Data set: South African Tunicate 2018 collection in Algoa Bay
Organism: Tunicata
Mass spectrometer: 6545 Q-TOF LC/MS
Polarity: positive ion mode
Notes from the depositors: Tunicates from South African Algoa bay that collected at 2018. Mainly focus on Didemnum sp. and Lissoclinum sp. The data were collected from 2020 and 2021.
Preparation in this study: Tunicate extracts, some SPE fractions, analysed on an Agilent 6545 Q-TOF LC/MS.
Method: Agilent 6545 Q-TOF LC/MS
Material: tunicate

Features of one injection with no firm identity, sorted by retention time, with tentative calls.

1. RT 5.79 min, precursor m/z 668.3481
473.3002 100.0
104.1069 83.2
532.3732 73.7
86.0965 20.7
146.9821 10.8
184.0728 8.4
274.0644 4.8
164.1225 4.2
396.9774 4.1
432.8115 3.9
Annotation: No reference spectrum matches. No formula scored well. Fragments with one fitting formula: 104.1069 C5H14NO+, 86.0965 C5H12N+. Often a marker: 104.1069 (choline); isomers are possible.

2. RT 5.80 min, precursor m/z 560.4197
89.0597 100.0
133.0859 78.7
305.2476 34.7 "C20H33O2+"
165.0911 32.7 "C10H13O2+"
121.0647 31.8 "C8H9O+"
261.2217 30.5 "C18H29O+"
543.3901 26.9 "C30H55O8+"
104.1072 26.6
403.2346 25.1 "C20H35O8+"
85.1012 24.4 "C6H13+"
177.1122 20.1
501.2910 19.4
209.1174 13.2 "C12H17O3+"
147.0801 11.7 "C10H11O+"
Annotation: Tentative composition C30H58NO8+. A better scan would help confirm this. Estimated probability 0.85.

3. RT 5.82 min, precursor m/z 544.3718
104.1069 100.0 "C5H14NO+"
485.3003 46.2 "C24H47NaO6P+"
86.0965 18.2 "C5H12N+"
184.0735 7.2
116.1071 4.8 "C6H14NO+"
146.9818 4.6 "C2H5NaO4P+"
124.9997 4.1
427.5167 1.4
136.0000 1.3
137.9489 1.2
143.0682 1.2
433.6850 1.2
82.1074 1.0
Annotation: Probably LPC O-19:1, C27H56NO6P, as [M+Na]+. Estimated probability 0.80.

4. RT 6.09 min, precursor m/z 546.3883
104.1070 100.0 "C5H14NO+"
487.3157 89.6 "C24H49NaO6P+"
546.3841 39.7 "C27H58NNaO6P+ (precursor)"
86.0964 17.7 "C5H12N+"
119.0855 8.5 "C9H11+"
146.9817 6.2 "C2H5NaO4P+"
87.0346 2.7
87.0294 2.6
Annotation: Tentatively Edelfosine, CCCCCCCCCCCCCCCCCCOCC(COP(=O)([O-])OCC[N+](C)(C)C)OC or a related isomer (C27H58NO6P, [M+Na]+). Likely class: Glycerophospholipids. Estimated probability 0.63.
Structure candidates for C27H58NO6P [M+Na]+, most likely first: Edelfosine, CCCCCCCCCCCCCCCCCCOCC(COP(=O)([O-])OCC[N+](C)(C)C)OC: 63%; not listed: 37%

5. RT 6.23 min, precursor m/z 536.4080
104.1070 100.0 "C5H14NO+"
536.4072 25.2 "C28H59NO6P+ (precursor)"
184.0734 14.2
86.0965 10.6 "C5H12N+"
124.9998 8.6 "C2H6O4P+"
116.1070 2.3
Annotation: Probably LPC O-20:1, C28H58NO6P, as [M+H]+. Estimated probability 0.87.

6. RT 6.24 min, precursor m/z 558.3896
499.3157 100.0 "C25H49NaO6P+"
104.1070 94.4 "C5H14NO+"
558.3914 22.4 "C28H58NNaO6P+ (precursor)"
86.0966 11.6 "C5H12N+"
146.9817 8.6 "C2H5NaO4P+"
312.3730 2.9
90.9770 2.6
214.9722 2.5
151.1928 2.3
88.0182 2.1
Annotation: Likely formula C28H58NO6P ([M+Na]+, ion C28H58NNaO6P+). Estimated probability 0.99.

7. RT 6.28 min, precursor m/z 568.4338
104.1070 100.0 "C5H14NO+"
568.4337 27.6 "C29H63NO7P+ (precursor)"
184.0733 18.2
86.0965 12.4 "C5H12N+"
124.9997 6.6 "C2H6O4P+"
83.0857 1.3
87.0194 1.3
401.2635 1.2
550.2130 1.1
87.0140 1.0
Annotation: Tentative composition C29H63NO7P+. Likely class: Glycerophospholipids. Estimated probability 0.88.

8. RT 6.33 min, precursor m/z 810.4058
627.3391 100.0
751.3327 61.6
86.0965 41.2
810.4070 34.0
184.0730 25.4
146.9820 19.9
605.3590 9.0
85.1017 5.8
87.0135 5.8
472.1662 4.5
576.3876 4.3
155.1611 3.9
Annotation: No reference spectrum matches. No formula scored well. Losses from the precursor: C3H9N to 751.3327. Fragments with one fitting formula: 86.0965 C5H12N+, 85.1017 C6H13+.

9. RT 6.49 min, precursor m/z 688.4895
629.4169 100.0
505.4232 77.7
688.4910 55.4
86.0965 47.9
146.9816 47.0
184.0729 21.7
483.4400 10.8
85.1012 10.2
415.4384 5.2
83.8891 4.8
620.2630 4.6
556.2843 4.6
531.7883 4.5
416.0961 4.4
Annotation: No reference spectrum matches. Tentative formulas, best first: C35H72NNaO8P+, score 0.46. Losses from the precursor: C3H9N to 629.4169. Fragments with one fitting formula: 86.0965 C5H12N+, 85.1012 C6H13+.

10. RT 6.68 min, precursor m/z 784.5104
601.4437 100.0
725.4367 47.3 "C37H67NaO10P+"
86.0966 28.3 "C5H12N+"
784.5076 25.9 "C40H76NNaO10P+ (precursor)"
146.9815 7.0 "C2H5NaO4P+"
85.1012 4.2 "C6H13+"
184.0730 4.0
599.5427 2.5
206.0557 1.8
321.1682 1.8
133.8400 1.6
337.1342 1.5
242.2238 1.4
163.8027 1.3
Annotation: Probably PC 32:2;O2, C40H76NO10P, as [M+Na]+. Estimated probability 0.75.

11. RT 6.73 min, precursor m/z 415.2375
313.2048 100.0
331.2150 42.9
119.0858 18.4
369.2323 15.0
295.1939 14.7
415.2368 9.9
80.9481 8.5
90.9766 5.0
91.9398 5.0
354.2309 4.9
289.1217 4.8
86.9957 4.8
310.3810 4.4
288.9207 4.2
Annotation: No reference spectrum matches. Tentative formulas, best first: C19H35N4O4S+, score 0.09. Losses from the precursor: CH2O2 to 369.2323. Fragments with one fitting formula: 119.0858 C9H11+.

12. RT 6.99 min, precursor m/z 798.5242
615.4593 100.0
739.4513 42.5 "C38H69NaO10P+"
86.0966 25.6 "C5H12N+"
184.0734 20.8
798.5200 15.9 "C41H78NNaO10P+ (precursor)"
146.9818 4.9 "C2H5NaO4P+"
335.1847 3.5
317.1724 3.2
85.1012 2.4
124.9999 1.9
762.2750 1.5
776.6966 1.4
395.8084 1.3
184.7847 1.3
Annotation: Tentative composition C41H78NNaO10P+.

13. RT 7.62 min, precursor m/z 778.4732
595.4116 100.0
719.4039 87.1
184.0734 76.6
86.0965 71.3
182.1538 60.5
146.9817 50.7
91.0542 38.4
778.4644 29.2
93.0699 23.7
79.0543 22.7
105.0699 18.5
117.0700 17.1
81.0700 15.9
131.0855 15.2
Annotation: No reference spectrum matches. No formula scored well. Fragments with one fitting formula: 131.0855 C10H11+, 117.0700 C9H9+, 105.0699 C8H9+, 93.0699 C7H9+, 91.0542 C7H7+, 86.0965 C5H12N+, 81.0700 C6H9+, 79.0543 C6H7+. Often a marker: 91.0542 (benzyl or tropylium); isomers are possible.

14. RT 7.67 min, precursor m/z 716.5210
657.4462 100.0 "C36H66O8P+"
533.4551 87.3 "C34H61O4+"
146.9816 65.2
716.5198 60.1 "C39H75NO8P+ (precursor)"
86.0966 46.8 "C5H12N+"
184.0731 17.4
85.1012 13.4 "C6H13+"
511.4717 12.6 "C32H63O4+"
629.4907 4.9 "C36H70O6P+"
554.1486 4.8
86.8748 4.8
124.0362 4.6
627.4907 4.4
171.0417 4.3 "C4H12O5P+"
Annotation: Tentative composition C39H75NO8P+.

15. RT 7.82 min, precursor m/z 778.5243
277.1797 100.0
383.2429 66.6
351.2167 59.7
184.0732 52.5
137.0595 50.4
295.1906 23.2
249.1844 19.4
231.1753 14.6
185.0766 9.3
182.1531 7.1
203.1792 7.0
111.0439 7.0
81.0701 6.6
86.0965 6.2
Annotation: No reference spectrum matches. No formula scored well. Fragments with one fitting formula: 86.0965 C5H12N+, 81.0701 C6H9+.
